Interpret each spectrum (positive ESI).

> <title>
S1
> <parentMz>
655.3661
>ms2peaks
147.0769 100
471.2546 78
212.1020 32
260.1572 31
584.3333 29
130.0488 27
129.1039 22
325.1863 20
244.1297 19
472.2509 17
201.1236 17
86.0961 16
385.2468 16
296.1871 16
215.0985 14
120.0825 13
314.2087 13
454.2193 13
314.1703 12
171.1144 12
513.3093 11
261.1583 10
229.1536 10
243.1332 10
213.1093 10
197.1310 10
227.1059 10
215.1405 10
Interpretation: Low-mass fragments fit 86.0961 C5H12N+. No confident formula. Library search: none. tR 3.9 min.

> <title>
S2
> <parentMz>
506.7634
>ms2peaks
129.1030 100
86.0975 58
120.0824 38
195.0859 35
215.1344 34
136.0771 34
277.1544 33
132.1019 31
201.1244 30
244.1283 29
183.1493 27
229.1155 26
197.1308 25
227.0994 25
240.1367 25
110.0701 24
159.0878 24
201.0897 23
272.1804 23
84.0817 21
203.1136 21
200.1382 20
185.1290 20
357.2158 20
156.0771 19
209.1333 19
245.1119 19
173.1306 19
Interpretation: Low-mass fragments fit 86.0975 C5H12N+, 84.0817 C5H10N+. No confident formula. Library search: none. tR 3.9 min.

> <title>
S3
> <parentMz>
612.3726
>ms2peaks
285.1590 100 [C17H21N2O2+]
229.1556 81 [C11H21N2O3+]
384.2330 42
187.1150 38
159.0950 33
173.1335 31 [C13H17+]
385.2249 30
120.0795 24 [C8H10N+]
86.0991 21
201.1279 20 [C14H17O+]
328.2311 20
129.0977 20
171.1105 19
243.1123 19 [C14H15N2O2+]
215.1426 16 [C15H19O+]
257.1629 16
258.0968 16
384.1820 16 [C11H26N7O8+]
213.1590 16 [C11H21N2O2+]
225.1024 16 [C14H13N2O+]
201.0953 15
197.1310 15 [C15H17+]
185.1519 15
282.1622 14 [C17H20N3O+]
502.2058 14
130.0696 14
143.0767 13
226.1384 13
Interpretation: Ion C28H50N7O8+, likely [M+H]+ of C28H49N7O8; structure open. A better scan would help confirm this. tR 4.0 min.

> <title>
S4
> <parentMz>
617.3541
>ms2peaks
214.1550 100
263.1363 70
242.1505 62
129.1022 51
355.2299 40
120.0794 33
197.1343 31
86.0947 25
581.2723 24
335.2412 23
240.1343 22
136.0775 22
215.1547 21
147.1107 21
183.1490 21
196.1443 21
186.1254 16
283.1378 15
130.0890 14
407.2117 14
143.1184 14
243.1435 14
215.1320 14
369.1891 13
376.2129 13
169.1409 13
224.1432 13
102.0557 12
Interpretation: Low-mass fragments fit 102.0557 C4H8NO2+, 86.0947 C5H12N+. No confident formula. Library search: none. tR 4.5 min.

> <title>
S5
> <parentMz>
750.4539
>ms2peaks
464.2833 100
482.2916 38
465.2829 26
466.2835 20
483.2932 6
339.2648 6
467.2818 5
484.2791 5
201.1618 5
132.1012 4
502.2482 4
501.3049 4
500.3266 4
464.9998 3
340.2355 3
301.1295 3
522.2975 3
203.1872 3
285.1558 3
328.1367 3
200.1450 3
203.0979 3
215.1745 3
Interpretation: Candidate ion formulas, none certain: C37H69NO12P+ (score 0.20, explains 97%). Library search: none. tR 5.1 min.

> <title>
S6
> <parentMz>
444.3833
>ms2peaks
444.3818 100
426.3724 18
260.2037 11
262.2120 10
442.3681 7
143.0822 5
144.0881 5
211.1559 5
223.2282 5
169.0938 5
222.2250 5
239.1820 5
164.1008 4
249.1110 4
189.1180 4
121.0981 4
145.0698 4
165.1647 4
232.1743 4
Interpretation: Tentative composition C29H50NO2+. tR 5.1 min.

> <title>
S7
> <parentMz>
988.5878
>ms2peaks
496.3474 100
339.2912 77
497.3478 24
340.2972 20
184.0754 15
104.1065 14 [C5H14NO+]
480.3002 9
498.3539 7
454.2796 4
480.2553 4
519.3024 4
478.3276 3
518.3212 3
481.3272 3
510.3692 3
340.2377 3
136.0788 3
481.2998 3
986.5292 3
337.2692 2
445.7585 2
599.4498 2
496.1197 2
496.1922 2
185.0418 2
478.2697 2
216.0394 2
258.1079 2
Interpretation: Tentative composition C42H92N3O18P2+. Another ion of the same compound would help confirm this. tR 6.7 min.

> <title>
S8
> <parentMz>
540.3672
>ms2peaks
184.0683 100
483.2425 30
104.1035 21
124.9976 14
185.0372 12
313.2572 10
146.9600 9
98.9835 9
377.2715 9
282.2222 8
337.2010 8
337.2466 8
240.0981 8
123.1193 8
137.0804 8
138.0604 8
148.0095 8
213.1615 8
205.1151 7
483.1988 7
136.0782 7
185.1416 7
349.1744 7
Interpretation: Tentative composition C26H55NO8P+. tR 6.8 min.

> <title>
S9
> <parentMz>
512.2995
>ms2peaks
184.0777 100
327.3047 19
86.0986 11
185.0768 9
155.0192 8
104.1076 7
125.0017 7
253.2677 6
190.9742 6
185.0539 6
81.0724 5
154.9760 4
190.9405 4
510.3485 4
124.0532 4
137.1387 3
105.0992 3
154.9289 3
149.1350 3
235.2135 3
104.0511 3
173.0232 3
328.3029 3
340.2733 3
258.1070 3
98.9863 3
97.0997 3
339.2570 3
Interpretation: Tentative composition C23H47NO9P+. Much of the strong signal is not assigned to this ion. tR 6.9 min.

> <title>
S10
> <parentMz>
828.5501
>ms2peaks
184.0732 100
645.4879 26
146.9824 22
828.5496 21 [precursor]
769.4793 20 [C43H71NaO8P+ (C3H9N lost)]
646.4921 11
770.4838 9
86.0964 6 [C5H12N+]
647.4969 5
771.4877 4
623.5092 4
513.2495 3
769.3876 2
185.0712 2
624.5132 2
441.2304 2
497.2817 2
772.5001 1
645.3764 1
340.2986 1
646.4024 1
647.4291 1
809.6117 1
147.0248 1
277.1341 1
570.5303 1
148.9978 1
579.4465 1
Interpretation: Tentative composition C46H80NNaO8P+. Class: Glycerophospholipids. tR 8.7 min.

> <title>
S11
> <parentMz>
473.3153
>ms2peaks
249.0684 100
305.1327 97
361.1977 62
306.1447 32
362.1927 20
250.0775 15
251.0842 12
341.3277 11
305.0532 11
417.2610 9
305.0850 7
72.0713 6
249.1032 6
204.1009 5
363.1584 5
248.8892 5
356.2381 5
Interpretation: Composition C29H46O3P+; not identified further. A better scan would help confirm this. tR 9.5 min.

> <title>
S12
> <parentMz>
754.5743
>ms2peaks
184.0763 100 [C12H10NO+]
389.3166 12
184.0425 6
97.0626 6
195.0746 6
95.0853 5 [C7H11+]
118.0834 5
351.0439 5
Interpretation: Ion C43H81NO7P+, likely [M+H]+ of C43H80NO7P; structure open. tR 10.0 min.

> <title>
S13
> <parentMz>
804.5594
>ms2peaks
184.0728 100 [C5H15NO4P+]
146.9819 75
621.4854 46
804.5614 37 [precursor]
745.4657 24
622.4996 19
746.5031 16 [C43H73NO7P+ (C3H6O lost)]
623.4918 10
86.0971 10 [C5H12N+]
747.5030 10
207.9940 7
148.0057 7
164.9943 7 [C4H6O5P+]
489.2435 5
105.0726 5
164.9246 5
748.5158 5
491.2545 5 [C27H40O6P+]
600.5321 5 [C39H70NO3+]
624.5062 5
120.9634 5
599.5088 4
239.2355 4 [C16H31O+]
520.2842 4
203.1825 4
502.2394 4
600.5068 4
109.0999 4
Interpretation: Tentative composition C46H79NO8P+. tR 13.2 min.

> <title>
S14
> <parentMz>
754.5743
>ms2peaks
184.0717 100 [C5H15NO4P+]
694.5222 19 [C40H73NO6P+ (C3H8O lost)]
613.5478 17
226.9523 16
571.5162 8
387.2991 7 [C22H44O3P+]
389.3091 7
146.9785 7
164.0150 6
695.4586 6
246.2308 6
158.9572 5
331.2647 5 [C22H35O2+]
570.5197 5
Interpretation: Tentative composition C43H81NO7P+. tR 13.2 min.

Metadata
Organism or sample type: Mus musculus
MS platform: maXis
Study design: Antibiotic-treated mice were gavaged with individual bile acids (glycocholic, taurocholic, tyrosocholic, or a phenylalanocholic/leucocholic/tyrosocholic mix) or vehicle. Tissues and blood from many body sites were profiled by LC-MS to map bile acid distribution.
This injection: treatment: gavage of phenylalanocholic, leucocholic and tyrosocholic acid mix; extract: methanol-water (7:3); material: duodenum; method: C18 reverse phase, ESI positive, maXis Impact HD; health: healthy; background: antibiotic treated (ampicillin, vancomycin, neomycin, metronidazole)
Title: Antibiotic Mice All Tissue
